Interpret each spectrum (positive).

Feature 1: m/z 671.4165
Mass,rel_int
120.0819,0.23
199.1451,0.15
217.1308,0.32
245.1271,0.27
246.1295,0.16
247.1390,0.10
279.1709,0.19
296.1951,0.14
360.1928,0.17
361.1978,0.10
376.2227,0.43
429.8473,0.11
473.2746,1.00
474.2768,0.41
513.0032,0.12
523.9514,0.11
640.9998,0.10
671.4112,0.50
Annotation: Ion formula probably C35H55N6O7+. Confidence 0.57. Elutes at 307 s.
Annotated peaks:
- 120.0819: C8H10N+
- 199.1451: C10H19N2O2+
- 245.1271: C14H17N2O2+
- 246.1295: C18H16N+
- 247.1390: C9H19N4O4+
- 671.4112: precursor
Ranked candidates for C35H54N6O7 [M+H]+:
- 0.19 CC(C)CC(NC(=O)C(Cc1ccccc1)NC(=O)C1CCCN1C(=O)C1CCCN1C(=O)C(NC(=O)C(N)C(C)C)C(C)C)C(=O)O
- 0.81 none of these

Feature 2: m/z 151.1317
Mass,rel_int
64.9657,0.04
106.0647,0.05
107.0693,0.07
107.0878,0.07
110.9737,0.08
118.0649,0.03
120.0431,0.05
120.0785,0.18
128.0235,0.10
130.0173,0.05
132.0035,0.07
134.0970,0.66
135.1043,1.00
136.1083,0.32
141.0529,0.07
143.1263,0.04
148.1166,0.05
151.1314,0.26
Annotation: Ion formula probably C10H16N+. What was isolated is the M+1 isotope of that ion. Confidence 0.84. Elutes at 310 s.

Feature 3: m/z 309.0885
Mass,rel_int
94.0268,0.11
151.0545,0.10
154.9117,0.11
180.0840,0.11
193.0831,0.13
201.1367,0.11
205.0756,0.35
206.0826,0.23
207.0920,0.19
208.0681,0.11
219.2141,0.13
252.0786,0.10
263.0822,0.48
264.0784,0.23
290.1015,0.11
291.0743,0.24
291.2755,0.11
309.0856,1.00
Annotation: Ion formula probably C17H13N2O4+. Elutes at 312 s.

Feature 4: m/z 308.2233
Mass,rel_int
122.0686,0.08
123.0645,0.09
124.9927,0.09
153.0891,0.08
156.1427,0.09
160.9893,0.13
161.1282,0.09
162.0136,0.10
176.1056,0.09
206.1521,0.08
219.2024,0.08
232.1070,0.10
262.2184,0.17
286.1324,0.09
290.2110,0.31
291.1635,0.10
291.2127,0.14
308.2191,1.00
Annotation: Ion formula probably C18H30NO3+. Elutes at 328 s.

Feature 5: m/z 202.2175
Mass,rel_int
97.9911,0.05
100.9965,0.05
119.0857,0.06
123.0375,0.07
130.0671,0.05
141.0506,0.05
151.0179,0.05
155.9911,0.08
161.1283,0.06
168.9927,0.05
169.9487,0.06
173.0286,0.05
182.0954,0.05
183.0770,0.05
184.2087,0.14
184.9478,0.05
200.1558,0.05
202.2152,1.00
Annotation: Ion formula probably C12H28NO+. This scan alone may not settle the call. Elutes at 356 s.

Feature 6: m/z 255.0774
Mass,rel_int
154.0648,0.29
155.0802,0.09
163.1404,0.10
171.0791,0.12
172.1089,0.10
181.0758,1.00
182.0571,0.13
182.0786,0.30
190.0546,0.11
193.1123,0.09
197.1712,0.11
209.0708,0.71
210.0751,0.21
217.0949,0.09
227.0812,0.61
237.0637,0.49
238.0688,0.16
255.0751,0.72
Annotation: C14H11N2O3+; most likely C14H10N2O3 as [M+H]+. No structure assigned. This scan alone may not settle the call. Confidence 0.84. Elutes at 359 s.
Annotated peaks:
- 154.0648: C11H8N+
- 171.0791: C12H11O+ (C2N2O2 lost)
- 181.0758: C12H9N2+ (C2H2O3 lost)
- 209.0708: C13H9N2O+ (CH2O2 lost)
- 227.0812: C13H11N2O2+ (CO lost)
- 237.0637: C14H9N2O2+ (H2O lost)
- 255.0751: precursor

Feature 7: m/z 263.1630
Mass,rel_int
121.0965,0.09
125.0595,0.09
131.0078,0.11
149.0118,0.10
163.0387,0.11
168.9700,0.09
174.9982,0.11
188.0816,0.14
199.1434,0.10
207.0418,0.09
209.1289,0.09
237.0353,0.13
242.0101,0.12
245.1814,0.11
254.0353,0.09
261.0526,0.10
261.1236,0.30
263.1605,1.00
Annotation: Neutral losses: 3 H2O to 209.1289, CH2O2 + H2O to 199.1434. Formula: undetermined. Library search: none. Elutes at 366 s.

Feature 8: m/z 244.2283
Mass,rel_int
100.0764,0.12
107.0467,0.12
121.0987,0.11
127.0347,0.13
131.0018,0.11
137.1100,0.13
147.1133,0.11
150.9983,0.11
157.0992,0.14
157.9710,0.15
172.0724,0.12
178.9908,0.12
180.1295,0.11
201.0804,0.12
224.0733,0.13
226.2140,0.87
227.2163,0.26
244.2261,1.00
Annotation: Ion formula probably C14H30NO2+. Much of the strong signal is not assigned to this ion. Elutes at 368 s.

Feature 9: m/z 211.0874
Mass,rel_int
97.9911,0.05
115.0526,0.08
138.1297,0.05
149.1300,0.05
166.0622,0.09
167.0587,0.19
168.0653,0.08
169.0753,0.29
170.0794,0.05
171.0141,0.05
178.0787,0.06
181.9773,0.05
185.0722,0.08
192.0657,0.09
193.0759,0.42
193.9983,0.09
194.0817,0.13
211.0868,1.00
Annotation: C13H11N2O+; most likely C13H10N2O as [M+H]+. No structure assigned. Confidence 0.78. Elutes at 373 s.
Annotated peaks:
- 115.0526: C9H7+ (C4H4N2O lost)
- 167.0587: C11H7N2+ (C2H4O lost)
- 169.0753: C11H9N2+ (C2H2O lost)
- 185.0722: C11H9N2O+ (C2H2 lost)
- 193.0759: C13H9N2+ (H2O lost)
- 211.0868: precursor
Ranked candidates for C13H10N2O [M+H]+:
- 0.21 1-acetyl beta carboline, CC(=O)c1nccc2c1[nH]c1ccccc12
- 0.79 none of these

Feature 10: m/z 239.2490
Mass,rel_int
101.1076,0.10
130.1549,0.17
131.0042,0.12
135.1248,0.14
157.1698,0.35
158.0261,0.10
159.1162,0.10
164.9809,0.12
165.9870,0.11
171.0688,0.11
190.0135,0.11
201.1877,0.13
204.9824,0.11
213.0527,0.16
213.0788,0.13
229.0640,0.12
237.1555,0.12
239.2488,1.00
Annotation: Composition C15H31N2+; not identified further. This scan alone may not settle the call. Much of the strong signal is not assigned to this ion. Elutes at 376 s.

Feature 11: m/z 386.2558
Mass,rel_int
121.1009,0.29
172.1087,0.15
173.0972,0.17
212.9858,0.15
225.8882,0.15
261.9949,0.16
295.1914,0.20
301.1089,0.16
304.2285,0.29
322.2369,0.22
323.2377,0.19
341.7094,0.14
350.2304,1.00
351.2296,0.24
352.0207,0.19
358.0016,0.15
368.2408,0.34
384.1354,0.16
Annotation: Ion formula probably C20H36NO6+. Much of the strong signal is not assigned to this ion. Elutes at 388 s.

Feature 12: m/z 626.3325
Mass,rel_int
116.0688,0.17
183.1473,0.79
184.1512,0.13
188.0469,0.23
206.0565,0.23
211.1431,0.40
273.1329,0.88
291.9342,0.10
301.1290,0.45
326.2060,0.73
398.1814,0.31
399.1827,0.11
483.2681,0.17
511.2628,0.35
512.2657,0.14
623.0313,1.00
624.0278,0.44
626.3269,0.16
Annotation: C31H44N7O7+; most likely C31H43N7O7 as [M+H]+. No structure assigned. Confidence 0.95. Elutes at 394 s.
Annotated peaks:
- 206.0565: C9H8N3O3+
- 211.1431: C11H19N2O2+
- 626.3269: precursor

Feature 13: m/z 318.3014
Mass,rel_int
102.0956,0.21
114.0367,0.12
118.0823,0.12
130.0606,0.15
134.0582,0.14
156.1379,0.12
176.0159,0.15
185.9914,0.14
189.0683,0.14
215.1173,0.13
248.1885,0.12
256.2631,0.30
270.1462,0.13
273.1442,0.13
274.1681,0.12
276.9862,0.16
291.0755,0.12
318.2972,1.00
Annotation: Ion formula probably C18H40NO3+. Much of the strong signal is not assigned to this ion. Elutes at 429 s.

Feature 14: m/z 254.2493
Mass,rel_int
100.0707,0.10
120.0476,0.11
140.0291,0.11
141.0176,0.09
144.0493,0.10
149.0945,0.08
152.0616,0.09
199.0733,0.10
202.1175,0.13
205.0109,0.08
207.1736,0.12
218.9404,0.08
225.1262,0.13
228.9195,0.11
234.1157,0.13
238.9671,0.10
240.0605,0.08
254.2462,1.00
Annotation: Composition C16H32NO+; not identified further. This ion alone may not settle the call. Much of the strong signal is not assigned to this ion. Elutes at 435 s.

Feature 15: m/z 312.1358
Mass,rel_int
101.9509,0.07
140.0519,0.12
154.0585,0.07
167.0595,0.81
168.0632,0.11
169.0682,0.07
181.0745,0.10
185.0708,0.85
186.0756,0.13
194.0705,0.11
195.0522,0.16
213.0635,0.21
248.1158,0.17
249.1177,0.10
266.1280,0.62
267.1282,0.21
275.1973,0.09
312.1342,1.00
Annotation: [M+H]+ of C17H17N3O3; best candidate, uncertain: CC(C)C(NC(=O)c1cc2c(cn1)[nH]c1ccccc12)C(=O)O. Confidence 0.55. Elutes at 455 s.
Annotated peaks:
- 167.0595: C11H7N2+
- 181.0745: C12H9N2+
- 185.0708: C11H9N2O+
- 194.0705: C12H8N3+
- 213.0635: C12H9N2O2+ (C5H9NO lost)
- 248.1158: C16H14N3+ (CH2O2 + H2O lost)
- 266.1280: C16H16N3O+ (CH2O2 lost)
- 312.1342: precursor
Ranked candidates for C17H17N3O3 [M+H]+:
- 0.55 CC(C)C(NC(=O)c1cc2c(cn1)[nH]c1ccccc12)C(=O)O
- 0.05 CC(C)C(NC(=O)c1nccc2c1[nH]c1ccccc12)C(=O)O (in silico)
- 0.40 none of these

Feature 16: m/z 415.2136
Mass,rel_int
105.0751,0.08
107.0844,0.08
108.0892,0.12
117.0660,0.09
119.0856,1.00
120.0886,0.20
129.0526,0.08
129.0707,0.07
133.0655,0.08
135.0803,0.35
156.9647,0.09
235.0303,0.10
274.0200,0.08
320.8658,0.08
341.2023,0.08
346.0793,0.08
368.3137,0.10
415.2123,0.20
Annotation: C24H31O6+; most likely C24H30O6 as [M+H]+. No structure assigned. Confidence 0.80. Elutes at 481 s.
Annotated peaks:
- 107.0844: C8H11+
- 119.0856: C9H11+
- 129.0526: C6H9O3+
- 129.0707: C10H9+
- 133.0655: C9H9O+
- 135.0803: C9H11O+
- 415.2123: precursor

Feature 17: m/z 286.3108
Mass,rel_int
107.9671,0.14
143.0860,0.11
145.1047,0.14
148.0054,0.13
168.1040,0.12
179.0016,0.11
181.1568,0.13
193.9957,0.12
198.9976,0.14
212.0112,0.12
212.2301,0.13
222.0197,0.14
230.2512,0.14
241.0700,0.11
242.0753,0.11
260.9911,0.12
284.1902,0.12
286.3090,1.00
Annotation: Ion formula probably C18H40NO+. This scan alone may not settle the call. Much of the strong signal is not assigned to this ion. Elutes at 485 s.

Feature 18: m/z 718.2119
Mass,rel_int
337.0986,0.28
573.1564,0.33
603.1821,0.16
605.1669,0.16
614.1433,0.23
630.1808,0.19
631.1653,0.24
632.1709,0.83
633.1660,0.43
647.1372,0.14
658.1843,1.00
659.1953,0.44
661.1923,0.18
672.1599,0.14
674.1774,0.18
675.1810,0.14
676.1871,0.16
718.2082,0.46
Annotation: Neutral losses: C2H6O to 672.1599, C2H4O2 to 658.1843. Formula: undetermined. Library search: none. Elutes at 505 s.

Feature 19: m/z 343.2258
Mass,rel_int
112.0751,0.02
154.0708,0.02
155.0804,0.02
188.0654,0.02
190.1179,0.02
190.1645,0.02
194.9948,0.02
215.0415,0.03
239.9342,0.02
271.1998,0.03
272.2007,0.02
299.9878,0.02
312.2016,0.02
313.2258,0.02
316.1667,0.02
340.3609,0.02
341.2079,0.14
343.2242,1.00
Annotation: Ion formula probably C20H32NaO3+. This ion alone may not settle the call. Elutes at 538 s.

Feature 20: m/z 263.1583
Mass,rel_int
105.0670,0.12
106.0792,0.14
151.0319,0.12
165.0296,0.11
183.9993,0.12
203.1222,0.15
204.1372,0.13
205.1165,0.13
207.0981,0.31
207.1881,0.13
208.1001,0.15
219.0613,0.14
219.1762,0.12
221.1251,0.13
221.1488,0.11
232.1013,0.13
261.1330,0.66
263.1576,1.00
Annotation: Ion formula probably C15H23N2S+. This scan alone may not settle the call. Much of the strong signal is not assigned to this ion. Elutes at 562 s.

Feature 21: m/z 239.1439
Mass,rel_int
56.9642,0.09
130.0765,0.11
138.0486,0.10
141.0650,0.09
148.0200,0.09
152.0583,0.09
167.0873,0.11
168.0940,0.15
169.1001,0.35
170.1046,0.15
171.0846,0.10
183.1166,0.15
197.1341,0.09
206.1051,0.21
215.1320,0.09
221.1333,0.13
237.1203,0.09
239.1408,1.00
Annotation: Composition C17H19O+; not identified further. Elutes at 563 s.

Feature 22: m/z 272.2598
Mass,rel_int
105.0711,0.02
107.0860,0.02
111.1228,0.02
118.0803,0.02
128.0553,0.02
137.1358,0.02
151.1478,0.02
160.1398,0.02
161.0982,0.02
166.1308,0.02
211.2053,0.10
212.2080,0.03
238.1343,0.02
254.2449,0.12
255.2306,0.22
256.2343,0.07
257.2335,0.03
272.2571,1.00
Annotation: [M+H]+ of C16H33NO2; a weak lead is Myristoyl Ethanolamide, CCCCCCCCCCCCCC(=O)NCCO or something close to it. Confidence 0.57. Elutes at 566 s.
Annotated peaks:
- 105.0711: C8H9+
- 107.0860: C8H11+
- 211.2053: C14H27O+ (C2H7NO lost)
- 254.2449: C16H32NO+ (H2O lost)
- 255.2306: C16H31O2+ (NH3 lost)
- 272.2571: precursor
Ranked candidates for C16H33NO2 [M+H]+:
- 0.15 Myristoyl Ethanolamide, CCCCCCCCCCCCCC(=O)NCCO
- 0.85 none of these

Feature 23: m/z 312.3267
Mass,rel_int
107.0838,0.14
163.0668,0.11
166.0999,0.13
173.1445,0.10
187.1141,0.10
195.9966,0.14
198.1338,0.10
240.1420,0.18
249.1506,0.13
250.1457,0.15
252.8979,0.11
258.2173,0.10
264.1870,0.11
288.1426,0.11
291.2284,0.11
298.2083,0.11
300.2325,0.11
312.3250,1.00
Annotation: Ion formula probably C20H42NO+. This spectrum alone may not be enough to confirm it. Much of the strong signal is not assigned to this ion. Elutes at 567 s.

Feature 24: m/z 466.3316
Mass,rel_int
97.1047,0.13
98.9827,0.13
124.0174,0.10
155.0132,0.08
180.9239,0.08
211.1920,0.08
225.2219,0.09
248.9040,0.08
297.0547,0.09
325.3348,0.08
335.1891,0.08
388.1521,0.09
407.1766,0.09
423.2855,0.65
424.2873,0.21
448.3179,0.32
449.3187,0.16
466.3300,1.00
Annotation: Composition C23H49NO6P+; not identified further. This scan alone may not settle the call. Elutes at 570 s.

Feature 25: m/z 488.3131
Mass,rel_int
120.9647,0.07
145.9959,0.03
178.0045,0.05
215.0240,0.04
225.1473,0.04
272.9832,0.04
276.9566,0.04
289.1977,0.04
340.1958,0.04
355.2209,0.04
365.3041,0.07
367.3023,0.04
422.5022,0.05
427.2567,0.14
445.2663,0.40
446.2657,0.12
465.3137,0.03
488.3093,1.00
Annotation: Probably LPE O-18:1, C23H48NO6P, as [M+Na]+. Confidence 0.74. Elutes at 571 s.
Annotated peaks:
- 145.9959: C2H6NNaO3P+
- 365.3041: C21H42NaO3+
- 427.2567: C21H41NaO5P+ (C2H7NO lost)
- 445.2663: C21H43NaO6P+ (C2H5N lost)
- 446.2657: C20H42NNaO6P+ (C3H6 lost)
- 488.3093: precursor

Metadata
Source given for the study: mixed oral bacterial isolates
MS platform: maXis
Sample: material: biofilm extract
Title: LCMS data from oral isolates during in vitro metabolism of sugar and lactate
Keywords: oral bacteria
